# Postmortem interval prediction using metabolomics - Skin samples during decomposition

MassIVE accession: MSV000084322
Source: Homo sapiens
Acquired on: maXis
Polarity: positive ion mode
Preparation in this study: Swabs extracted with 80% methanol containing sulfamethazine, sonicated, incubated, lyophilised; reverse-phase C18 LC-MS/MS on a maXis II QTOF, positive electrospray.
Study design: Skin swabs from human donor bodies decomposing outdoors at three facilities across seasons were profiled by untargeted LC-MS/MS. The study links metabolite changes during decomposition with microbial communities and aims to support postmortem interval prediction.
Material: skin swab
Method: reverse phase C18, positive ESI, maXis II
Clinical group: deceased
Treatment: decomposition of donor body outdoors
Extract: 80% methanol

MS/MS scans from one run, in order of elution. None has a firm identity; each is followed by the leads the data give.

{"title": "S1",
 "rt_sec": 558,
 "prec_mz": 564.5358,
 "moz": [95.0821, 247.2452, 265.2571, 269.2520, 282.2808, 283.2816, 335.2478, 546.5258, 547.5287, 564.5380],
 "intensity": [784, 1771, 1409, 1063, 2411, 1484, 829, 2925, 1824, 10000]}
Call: Ion formula probably C36H70NO3+.

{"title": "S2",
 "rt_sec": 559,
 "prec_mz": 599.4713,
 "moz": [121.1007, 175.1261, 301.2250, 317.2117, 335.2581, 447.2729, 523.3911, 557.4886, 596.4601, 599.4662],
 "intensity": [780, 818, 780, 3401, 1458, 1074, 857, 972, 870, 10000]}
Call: Ion formula probably C38H63O5+. This scan alone may not settle the call.

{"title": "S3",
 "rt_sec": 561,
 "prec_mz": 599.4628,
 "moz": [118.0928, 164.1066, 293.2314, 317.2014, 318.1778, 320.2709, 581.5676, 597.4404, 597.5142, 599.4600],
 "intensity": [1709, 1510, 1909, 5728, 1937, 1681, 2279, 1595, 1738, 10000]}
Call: Ion formula probably C38H63O5+. This scan alone may not settle the call. Some main peaks are unassigned, so the spectrum may be mixed.

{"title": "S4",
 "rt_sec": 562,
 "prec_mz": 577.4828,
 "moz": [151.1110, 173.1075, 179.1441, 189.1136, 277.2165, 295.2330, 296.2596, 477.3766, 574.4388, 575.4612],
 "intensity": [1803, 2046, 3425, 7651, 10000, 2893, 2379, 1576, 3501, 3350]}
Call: Ion formula probably C36H65O5+.

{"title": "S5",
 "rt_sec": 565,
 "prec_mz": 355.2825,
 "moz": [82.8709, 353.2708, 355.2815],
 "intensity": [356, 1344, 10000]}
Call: Ion formula probably C21H39O4+. This scan alone may not settle the call.

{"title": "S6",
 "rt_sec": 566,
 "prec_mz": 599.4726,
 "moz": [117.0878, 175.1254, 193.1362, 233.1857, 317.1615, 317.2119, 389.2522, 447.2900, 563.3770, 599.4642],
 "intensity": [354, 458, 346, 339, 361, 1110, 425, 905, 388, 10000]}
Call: Ion formula probably C38H63O5+. This scan alone may not settle the call.

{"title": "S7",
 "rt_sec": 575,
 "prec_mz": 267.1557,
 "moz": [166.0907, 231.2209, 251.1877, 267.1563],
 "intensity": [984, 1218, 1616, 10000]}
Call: Ion formula probably C15H23O4+. This scan alone may not settle the call.

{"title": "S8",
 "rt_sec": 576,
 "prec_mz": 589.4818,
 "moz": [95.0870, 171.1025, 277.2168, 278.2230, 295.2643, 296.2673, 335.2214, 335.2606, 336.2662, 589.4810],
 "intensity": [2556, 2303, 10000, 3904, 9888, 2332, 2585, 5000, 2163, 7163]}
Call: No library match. No formula scored well. Fragments with one fitting formula: 95.0870 C7H11+.

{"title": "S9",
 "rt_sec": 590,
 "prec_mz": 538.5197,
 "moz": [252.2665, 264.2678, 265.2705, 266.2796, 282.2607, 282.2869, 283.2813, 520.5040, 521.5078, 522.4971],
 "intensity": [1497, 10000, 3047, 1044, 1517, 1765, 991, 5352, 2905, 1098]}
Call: Likely the lipid Cer 34:1;O2 (C34H67NO3, [M+H]+).
Peak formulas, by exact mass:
  m/z 252.2665 C17H34N+
  m/z 264.2678 C18H34N+
  m/z 520.5040 C34H66NO2+ (loss of H2O)

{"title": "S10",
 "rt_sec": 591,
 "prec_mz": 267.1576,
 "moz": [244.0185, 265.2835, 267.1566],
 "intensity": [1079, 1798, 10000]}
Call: Composition C13H24NaO4+; not identified further. This scan alone may not settle the call.

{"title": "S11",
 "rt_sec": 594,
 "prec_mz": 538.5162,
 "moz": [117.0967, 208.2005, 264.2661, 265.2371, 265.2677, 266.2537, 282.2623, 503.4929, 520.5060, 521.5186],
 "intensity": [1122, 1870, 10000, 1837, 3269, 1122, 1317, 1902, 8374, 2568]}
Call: Likely the lipid Cer 34:1;O2 (C34H67NO3, [M+H]+).
Peak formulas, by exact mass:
  m/z 264.2661 C18H34N+
  m/z 520.5060 C34H66NO2+ (loss of H2O)

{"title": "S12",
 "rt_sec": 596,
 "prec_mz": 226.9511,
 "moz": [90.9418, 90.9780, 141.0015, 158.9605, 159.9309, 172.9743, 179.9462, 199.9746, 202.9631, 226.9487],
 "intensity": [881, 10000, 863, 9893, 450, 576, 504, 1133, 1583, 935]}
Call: Likely salt cluster ion: C3HO4F3Na3+. This scan alone may not settle the call.

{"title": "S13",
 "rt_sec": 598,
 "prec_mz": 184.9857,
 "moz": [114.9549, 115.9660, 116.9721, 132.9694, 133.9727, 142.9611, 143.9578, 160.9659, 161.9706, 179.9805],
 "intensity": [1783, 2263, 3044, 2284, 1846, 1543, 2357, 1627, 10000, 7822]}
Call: Likely inorganic or metal-containing ion. This scan alone may not settle the call.
